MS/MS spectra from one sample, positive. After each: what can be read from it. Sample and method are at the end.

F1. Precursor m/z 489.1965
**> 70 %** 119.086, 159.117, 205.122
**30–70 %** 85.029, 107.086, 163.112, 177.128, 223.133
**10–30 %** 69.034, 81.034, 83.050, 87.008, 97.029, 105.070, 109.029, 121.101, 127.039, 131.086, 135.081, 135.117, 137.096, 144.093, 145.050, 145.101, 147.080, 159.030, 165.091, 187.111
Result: Ion C22H33O12+, likely [M+H]+ of C22H32O12; structure open. Energy setting: 27.5.
Peak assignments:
- m/z 69.034 C4H5O+
- m/z 81.034 C5H5O+
- m/z 83.050 C5H7O+
- m/z 85.029 C4H5O2+
- m/z 87.008 C3H3O3+
- m/z 97.029 C5H5O2+
- m/z 105.070 C8H9+
- m/z 107.086 C8H11+
- m/z 109.029 C6H5O2+
- m/z 119.086 C9H11+
- m/z 121.101 C9H13+
- m/z 127.039 C6H7O3+
- m/z 131.086 C10H11+
- m/z 135.081 C9H11O+
- m/z 135.117 C10H15+
- m/z 137.096 C9H13O+
- m/z 144.093 C11H12+•
- m/z 145.050 C6H9O4+
- m/z 145.101 C11H13+
- m/z 147.080 C10H11O+
- m/z 159.030 C6H7O5+
- m/z 159.117 C12H15+
- m/z 163.112 C11H15O+
- m/z 165.091 C10H13O2+
- m/z 177.128 C12H17O+
- m/z 187.111 C13H15O+
- m/z 205.122 C13H17O2+
- m/z 223.133 C13H19O3+

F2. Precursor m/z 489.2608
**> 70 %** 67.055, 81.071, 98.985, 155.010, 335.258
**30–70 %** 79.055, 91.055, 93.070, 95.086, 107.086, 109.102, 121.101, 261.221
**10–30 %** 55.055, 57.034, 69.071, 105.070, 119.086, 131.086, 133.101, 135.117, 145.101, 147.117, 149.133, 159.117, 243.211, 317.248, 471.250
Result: Ion formula probably C24H42O8P+. Energy setting: 27.5.
Peak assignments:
- m/z 55.055 C4H7+
- m/z 57.034 C3H5O+
- m/z 67.055 C5H7+
- m/z 69.071 C5H9+
- m/z 79.055 C6H7+
- m/z 81.071 C6H9+
- m/z 91.055 C7H7+
- m/z 93.070 C7H9+
- m/z 95.086 C7H11+
- m/z 98.985 H4O4P+
- m/z 105.070 C8H9+
- m/z 107.086 C8H11+
- m/z 109.102 C8H13+
- m/z 119.086 C9H11+
- m/z 121.101 C9H13+
- m/z 131.086 C10H11+
- m/z 133.101 C10H13+
- m/z 135.117 C10H15+
- m/z 145.101 C11H13+
- m/z 147.117 C11H15+
- m/z 149.133 C11H17+
- m/z 155.010 C3H8O5P+
- m/z 159.117 C12H15+
- m/z 243.211 C18H27+
- m/z 261.221 C18H29O+
- m/z 317.248 C21H33O2+
- m/z 335.258 C21H35O3+
- m/z 471.250 C24H40O7P+

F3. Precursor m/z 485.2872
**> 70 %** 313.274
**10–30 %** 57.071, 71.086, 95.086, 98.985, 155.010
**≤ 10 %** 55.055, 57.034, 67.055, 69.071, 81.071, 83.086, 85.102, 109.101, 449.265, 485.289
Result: A weak lead: LPG 16:0, C22H45O9P, [M+H]+. Energy setting: 27.5.
Peak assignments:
- m/z 55.055 C4H7+
- m/z 57.034 C3H5O+
- m/z 57.071 C4H9+
- m/z 67.055 C5H7+
- m/z 69.071 C5H9+
- m/z 71.086 C5H11+
- m/z 81.071 C6H9+
- m/z 83.086 C6H11+
- m/z 85.102 C6H13+
- m/z 95.086 C7H11+
- m/z 98.985 H4O4P+
- m/z 109.101 C8H13+
- m/z 155.010 C3H8O5P+
- m/z 313.274 C19H37O3+
- m/z 449.265 C22H42O7P+
- m/z 485.289 C22H46O9P+ precursor

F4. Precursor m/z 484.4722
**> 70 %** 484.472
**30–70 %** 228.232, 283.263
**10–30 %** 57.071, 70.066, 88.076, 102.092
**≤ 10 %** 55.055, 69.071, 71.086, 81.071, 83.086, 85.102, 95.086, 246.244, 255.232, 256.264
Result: Ion formula probably C30H62NO3+. Energy setting: 27.5.
Peak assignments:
- m/z 55.055 C4H7+
- m/z 57.071 C4H9+
- m/z 69.071 C5H9+
- m/z 70.066 C4H8N+
- m/z 71.086 C5H11+
- m/z 81.071 C6H9+
- m/z 83.086 C6H11+
- m/z 85.102 C6H13+
- m/z 88.076 C4H10NO+
- m/z 95.086 C7H11+
- m/z 102.092 C5H12NO+
- m/z 228.232 C14H30NO+
- m/z 246.244 C14H32NO2+
- m/z 255.232 C16H31O2+
- m/z 256.264 C16H34NO+
- m/z 283.263 C18H35O2+
- m/z 484.472 C30H62NO3+ precursor

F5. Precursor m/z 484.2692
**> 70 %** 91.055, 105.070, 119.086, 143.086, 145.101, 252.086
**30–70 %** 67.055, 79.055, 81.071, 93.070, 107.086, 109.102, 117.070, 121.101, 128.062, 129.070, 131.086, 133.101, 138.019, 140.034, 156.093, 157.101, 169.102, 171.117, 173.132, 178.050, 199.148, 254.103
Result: Ion formula probably C28H38NO6+. Energy setting: 27.5.
Peak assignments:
- m/z 67.055 C5H7+
- m/z 79.055 C6H7+
- m/z 81.071 C6H9+
- m/z 91.055 C7H7+
- m/z 93.070 C7H9+
- m/z 105.070 C8H9+
- m/z 107.086 C8H11+
- m/z 109.102 C8H13+
- m/z 117.070 C9H9+
- m/z 119.086 C9H11+
- m/z 121.101 C9H13+
- m/z 128.062 C10H8+•
- m/z 129.070 C10H9+
- m/z 131.086 C10H11+
- m/z 133.101 C10H13+
- m/z 138.019 C6H4NO3+
- m/z 140.034 C6H6NO3+
- m/z 143.086 C11H11+
- m/z 145.101 C11H13+
- m/z 156.093 C12H12+•
- m/z 157.101 C12H13+
- m/z 169.102 C13H13+
- m/z 171.117 C13H15+
- m/z 173.132 C13H17+
- m/z 178.050 C9H8NO3+
- m/z 199.148 C15H19+
- m/z 252.086 C12H14NO5+
- m/z 254.103 C12H16NO5+

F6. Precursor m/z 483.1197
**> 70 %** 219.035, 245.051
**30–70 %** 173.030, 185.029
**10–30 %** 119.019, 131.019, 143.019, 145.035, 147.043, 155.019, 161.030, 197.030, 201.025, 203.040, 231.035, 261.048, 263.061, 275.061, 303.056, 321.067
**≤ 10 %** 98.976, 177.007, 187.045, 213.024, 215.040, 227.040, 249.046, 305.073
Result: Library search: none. Formula candidates: C22H24N2NaO7S+, score 0.12. Neutral losses: C6H10O5 to 321.067, C6H12O6 to 303.056. Energy setting: 27.5.

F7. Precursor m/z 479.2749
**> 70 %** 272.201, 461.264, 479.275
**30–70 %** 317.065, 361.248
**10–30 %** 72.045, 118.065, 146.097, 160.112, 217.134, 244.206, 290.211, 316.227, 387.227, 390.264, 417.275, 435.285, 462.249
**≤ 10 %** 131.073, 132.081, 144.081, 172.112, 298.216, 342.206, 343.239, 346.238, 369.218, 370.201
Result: Ion formula probably C25H39N2O7+. Energy setting: 27.5.
Peak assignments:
- m/z 72.045 C3H6NO+
- m/z 118.065 C8H8N+
- m/z 132.081 C9H10N+
- m/z 144.081 C10H10N+
- m/z 146.097 C10H12N+
- m/z 160.112 C11H14N+
- m/z 172.112 C12H14N+
- m/z 217.134 C13H17N2O+
- m/z 244.206 C17H26N+
- m/z 272.201 C18H26NO+
- m/z 290.211 C18H28NO2+
- m/z 298.216 C20H28NO+
- m/z 316.227 C20H30NO2+
- m/z 342.206 C21H28NO3+
- m/z 343.239 C21H31N2O2+
- m/z 346.238 C21H32NO3+
- m/z 361.248 C21H33N2O3+
- m/z 369.218 C22H29N2O3+
- m/z 370.201 C22H28NO4+
- m/z 387.227 C22H31N2O4+
- m/z 390.264 C23H36NO4+
- m/z 417.275 C24H37N2O4+
- m/z 435.285 C24H39N2O5+
- m/z 461.264 C25H37N2O6+
- m/z 462.249 C25H36NO7+
- m/z 479.275 C25H39N2O7+ precursor

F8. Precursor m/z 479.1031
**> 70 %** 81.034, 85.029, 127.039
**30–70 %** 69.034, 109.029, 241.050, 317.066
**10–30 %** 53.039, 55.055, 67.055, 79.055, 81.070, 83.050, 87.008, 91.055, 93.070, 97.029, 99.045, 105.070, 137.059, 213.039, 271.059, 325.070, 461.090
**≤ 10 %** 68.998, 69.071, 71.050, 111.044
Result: Ion formula probably C18H23O15+. Energy setting: 27.5.
Peak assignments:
- m/z 53.039 C4H5+
- m/z 55.055 C4H7+
- m/z 67.055 C5H7+
- m/z 68.998 C3HO2+
- m/z 69.034 C4H5O+
- m/z 69.071 C5H9+
- m/z 71.050 C4H7O+
- m/z 79.055 C6H7+
- m/z 81.034 C5H5O+
- m/z 81.070 C6H9+
- m/z 83.050 C5H7O+
- m/z 85.029 C4H5O2+
- m/z 87.008 C3H3O3+
- m/z 91.055 C7H7+
- m/z 93.070 C7H9+
- m/z 97.029 C5H5O2+
- m/z 99.045 C5H7O2+
- m/z 105.070 C8H9+
- m/z 109.029 C6H5O2+
- m/z 111.044 C6H7O2+
- m/z 127.039 C6H7O3+
- m/z 137.059 C8H9O2+
- m/z 213.039 C9H9O6+
- m/z 241.050 C14H9O4+
- m/z 271.059 C15H11O5+
- m/z 317.066 C16H13O7+

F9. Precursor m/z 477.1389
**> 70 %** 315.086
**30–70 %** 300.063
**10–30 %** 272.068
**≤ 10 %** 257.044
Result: [M+H]+ of C23H24O11; probably cirsimarin, COc1cc2oc(-c3ccc(OC4OC(CO)C(O)C(O)C4O)cc3)cc(=O)c2c(O)c1OC or a near isomer. Energy setting: 27.5.
Peak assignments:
- m/z 257.044 C14H9O5+
- m/z 272.068 C15H12O5+•
- m/z 300.063 C16H12O6+•
- m/z 315.086 C17H15O6+

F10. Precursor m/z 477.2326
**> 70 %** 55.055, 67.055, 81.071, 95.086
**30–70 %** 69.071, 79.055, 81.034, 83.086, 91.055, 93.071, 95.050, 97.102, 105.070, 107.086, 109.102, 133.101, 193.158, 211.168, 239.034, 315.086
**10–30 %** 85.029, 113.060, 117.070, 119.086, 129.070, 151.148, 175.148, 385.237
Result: Ion formula probably C22H37O11+. Energy setting: 27.5.
Peak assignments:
- m/z 55.055 C4H7+
- m/z 67.055 C5H7+
- m/z 69.071 C5H9+
- m/z 79.055 C6H7+
- m/z 81.034 C5H5O+
- m/z 81.071 C6H9+
- m/z 83.086 C6H11+
- m/z 85.029 C4H5O2+
- m/z 91.055 C7H7+
- m/z 93.071 C7H9+
- m/z 95.050 C6H7O+
- m/z 95.086 C7H11+
- m/z 97.102 C7H13+
- m/z 105.070 C8H9+
- m/z 107.086 C8H11+
- m/z 109.102 C8H13+
- m/z 113.060 C6H9O2+
- m/z 117.070 C9H9+
- m/z 119.086 C9H11+
- m/z 129.070 C10H9+
- m/z 133.101 C10H13+
- m/z 151.148 C11H19+
- m/z 175.148 C13H19+
- m/z 193.158 C13H21O+
- m/z 211.168 C13H23O2+

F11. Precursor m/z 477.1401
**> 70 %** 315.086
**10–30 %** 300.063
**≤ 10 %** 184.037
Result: [M+H]+ of C23H24O11; a weak lead is COc1ccc(-c2coc3cc(OC4OC(CO)C(O)C(O)C4O)c(OC)cc3c2=O)cc1O or something close to it. Likely class: Isoflavonoids. Energy setting: 27.5.
Peak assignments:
- m/z 300.063 C16H12O6+•
- m/z 315.086 C17H15O6+

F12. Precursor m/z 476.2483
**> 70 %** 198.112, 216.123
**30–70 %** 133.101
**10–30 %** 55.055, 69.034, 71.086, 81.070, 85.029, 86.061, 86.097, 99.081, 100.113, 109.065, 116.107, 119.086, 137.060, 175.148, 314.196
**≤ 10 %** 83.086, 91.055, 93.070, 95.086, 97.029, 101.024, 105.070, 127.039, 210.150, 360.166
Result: Ion C22H38NO10+, likely [M+H]+ of C22H37NO10; structure open. Energy setting: 27.5.
Peak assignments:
- m/z 55.055 C4H7+
- m/z 69.034 C4H5O+
- m/z 71.086 C5H11+
- m/z 81.070 C6H9+
- m/z 83.086 C6H11+
- m/z 85.029 C4H5O2+
- m/z 86.061 C4H8NO+
- m/z 86.097 C5H12N+
- m/z 91.055 C7H7+
- m/z 93.070 C7H9+
- m/z 95.086 C7H11+
- m/z 97.029 C5H5O2+
- m/z 99.081 C6H11O+
- m/z 100.113 C6H14N+
- m/z 101.024 C4H5O3+
- m/z 105.070 C8H9+
- m/z 109.065 C7H9O+
- m/z 116.107 C6H14NO+
- m/z 119.086 C9H11+
- m/z 127.039 C6H7O3+
- m/z 133.101 C10H13+
- m/z 137.060 C8H9O2+
- m/z 175.148 C13H19+
- m/z 198.112 C10H16NO3+
- m/z 210.150 C12H20NO2+
- m/z 216.123 C10H18NO4+
- m/z 314.196 C16H28NO5+
- m/z 360.166 C16H26NO8+

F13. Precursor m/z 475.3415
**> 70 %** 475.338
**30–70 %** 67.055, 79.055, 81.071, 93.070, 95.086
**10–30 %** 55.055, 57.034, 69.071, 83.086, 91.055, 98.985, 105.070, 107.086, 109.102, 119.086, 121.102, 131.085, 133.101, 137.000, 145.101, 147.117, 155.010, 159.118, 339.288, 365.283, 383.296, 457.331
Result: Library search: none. Formula: undetermined. Neutral losses: H2O to 457.331. By mass alone: 147.117 C11H15+, 145.101 C11H13+, 133.101 C10H13+, 131.085 C10H11+, 121.102 C9H13+, 119.086 C9H11+, 109.102 C8H13+, 107.086 C8H11+, 105.070 C8H9+, 95.086 C7H11+, 93.070 C7H9+, 91.055 C7H7+. Energy setting: 27.5.

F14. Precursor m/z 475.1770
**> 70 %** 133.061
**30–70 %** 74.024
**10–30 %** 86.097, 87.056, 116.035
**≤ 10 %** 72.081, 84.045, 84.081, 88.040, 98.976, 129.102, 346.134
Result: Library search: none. Formula: undetermined. By mass alone: 129.102 C6H13N2O+, 116.035 C4H6NO3+, 88.040 C3H6NO2+, 87.056 C3H7N2O+, 86.097 C5H12N+, 84.081 C5H10N+, 84.045 C4H6NO+. Energy setting: 27.5.

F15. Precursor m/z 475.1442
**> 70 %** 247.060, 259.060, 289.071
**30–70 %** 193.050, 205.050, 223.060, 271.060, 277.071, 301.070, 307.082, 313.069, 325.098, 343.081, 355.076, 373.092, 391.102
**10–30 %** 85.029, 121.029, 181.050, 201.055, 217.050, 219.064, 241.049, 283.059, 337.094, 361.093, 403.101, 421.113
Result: The ion is C20H27O13+. Energy setting: 27.5.
Peak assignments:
- m/z 85.029 C4H5O2+
- m/z 121.029 C7H5O2+
- m/z 181.050 C9H9O4+
- m/z 193.050 C10H9O4+
- m/z 201.055 C12H9O3+
- m/z 205.050 C11H9O4+
- m/z 217.050 C12H9O4+
- m/z 219.064 C12H11O4+
- m/z 223.060 C11H11O5+
- m/z 241.049 C14H9O4+
- m/z 247.060 C13H11O5+
- m/z 259.060 C14H11O5+
- m/z 277.071 C14H13O6+
- m/z 307.082 C15H15O7+
- m/z 343.081 C18H15O7+
- m/z 361.093 C18H17O8+
- m/z 373.092 C19H17O8+
- m/z 391.102 C19H19O9+
- m/z 421.113 C20H21O10+

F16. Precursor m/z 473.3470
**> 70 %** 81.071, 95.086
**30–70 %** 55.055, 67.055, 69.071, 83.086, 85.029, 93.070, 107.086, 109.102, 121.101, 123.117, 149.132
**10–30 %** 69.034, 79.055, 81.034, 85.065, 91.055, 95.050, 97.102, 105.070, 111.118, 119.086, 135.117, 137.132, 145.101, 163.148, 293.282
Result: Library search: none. Formula: undetermined. By mass alone: 163.148 C12H19+, 149.132 C11H17+, 145.101 C11H13+, 137.132 C10H17+, 135.117 C10H15+, 123.117 C9H15+, 121.101 C9H13+, 119.086 C9H11+, 109.102 C8H13+, 107.086 C8H11+, 105.070 C8H9+, 97.102 C7H13+, 95.086 C7H11+, 95.050 C6H7O+, 93.070 C7H9+, 91.055 C7H7+, 85.065 C5H9O+, 83.086 C6H11+, 81.034 C5H5O+, 79.055 C6H7+, 69.034 C4H5O+. Energy setting: 27.5.

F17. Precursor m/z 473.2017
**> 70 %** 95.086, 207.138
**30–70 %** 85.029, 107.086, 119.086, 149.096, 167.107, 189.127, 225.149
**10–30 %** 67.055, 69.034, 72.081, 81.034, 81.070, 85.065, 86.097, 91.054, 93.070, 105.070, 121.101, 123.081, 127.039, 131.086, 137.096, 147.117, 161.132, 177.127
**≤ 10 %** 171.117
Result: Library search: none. Formula: undetermined. Neutral losses: C12H20O10 to 149.096. By mass alone: 171.117 C13H15+, 167.107 C10H15O2+, 161.132 C12H17+, 149.096 C10H13O+, 147.117 C11H15+, 137.096 C9H13O+, 131.086 C10H11+, 127.039 C6H7O3+, 123.081 C8H11O+, 121.101 C9H13+, 119.086 C9H11+, 107.086 C8H11+, 105.070 C8H9+, 95.086 C7H11+, 93.070 C7H9+, 91.054 C7H7+, 85.065 C5H9O+, 81.070 C6H9+, 72.081 C4H10N+, 69.034 C4H5O+. Energy setting: 27.5.

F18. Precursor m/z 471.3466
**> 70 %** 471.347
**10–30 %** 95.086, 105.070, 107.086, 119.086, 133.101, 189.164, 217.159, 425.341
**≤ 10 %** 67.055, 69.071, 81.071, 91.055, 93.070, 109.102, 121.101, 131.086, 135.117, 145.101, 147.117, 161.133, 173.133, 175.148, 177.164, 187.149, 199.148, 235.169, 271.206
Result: [M+H]+ of C30H46O4, probably enoxolone, CC1(C(=O)O)CCC2(C)CCC3(C)C(=CC(=O)C4C5(C)CCC(O)C(C)(C)C5CCC43C)C2C1. Likely class: Prenol lipids. Energy setting: 27.5.
Peak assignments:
- m/z 67.055 C5H7+
- m/z 69.071 C5H9+
- m/z 81.071 C6H9+
- m/z 91.055 C7H7+
- m/z 93.070 C7H9+
- m/z 95.086 C7H11+
- m/z 105.070 C8H9+
- m/z 107.086 C8H11+
- m/z 109.102 C8H13+
- m/z 119.086 C9H11+
- m/z 121.101 C9H13+
- m/z 131.086 C10H11+
- m/z 133.101 C10H13+
- m/z 135.117 C10H15+
- m/z 145.101 C11H13+
- m/z 147.117 C11H15+
- m/z 161.133 C12H17+
- m/z 173.133 C13H17+
- m/z 175.148 C13H19+
- m/z 177.164 C13H21+
- m/z 187.149 C14H19+
- m/z 189.164 C14H21+
- m/z 199.148 C15H19+
- m/z 217.159 C15H21O+
- m/z 235.169 C15H23O2+
- m/z 271.206 C19H27O+
- m/z 425.341 C29H45O2+
- m/z 471.347 C30H47O4+ precursor
Structure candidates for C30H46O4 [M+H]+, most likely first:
- enoxolone, CC1(C(=O)O)CCC2(C)CCC3(C)C(=CC(=O)C4C5(C)CCC(O)C(C)(C)C5CCC43C)C2C1 85%
- none of these 15%

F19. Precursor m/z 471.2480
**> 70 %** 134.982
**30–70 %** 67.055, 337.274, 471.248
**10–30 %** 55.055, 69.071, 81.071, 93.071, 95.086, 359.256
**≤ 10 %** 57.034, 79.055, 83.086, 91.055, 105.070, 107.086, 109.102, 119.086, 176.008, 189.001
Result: [M+Na]+ of C22H41O7P; a weak lead is CCCCCC=CCC=CCCCCCCCC(=O)OCC(O)COP(=O)(O)OC or something close to it. Likely class: Glycerophospholipids. Energy setting: 27.5.
Peak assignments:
- m/z 55.055 C4H7+
- m/z 57.034 C3H5O+
- m/z 67.055 C5H7+
- m/z 69.071 C5H9+
- m/z 79.055 C6H7+
- m/z 81.071 C6H9+
- m/z 83.086 C6H11+
- m/z 91.055 C7H7+
- m/z 93.071 C7H9+
- m/z 95.086 C7H11+
- m/z 105.070 C8H9+
- m/z 107.086 C8H11+
- m/z 109.102 C8H13+
- m/z 119.086 C9H11+
- m/z 134.982 CH5NaO4P+
- m/z 337.274 C21H37O3+
- m/z 359.256 C21H36NaO3+
- m/z 471.248 C22H41NaO7P+ precursor
Structure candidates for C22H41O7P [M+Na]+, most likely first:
- CCCCCC=CCC=CCCCCCCCC(=O)OCC(O)COP(=O)(O)OC 56%
- CCCCCC=CCC=CCCCCCCCC(=O)OC(CO)COP(=O)(O)OC (in silico) 4%
- none of these 40%

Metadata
Organism listed for the study: Sesbania cannabina
Acquired on: Q Exactive
Study: Reference metabolome of Sesbania cannabina, several tissues, redundant spectra removed
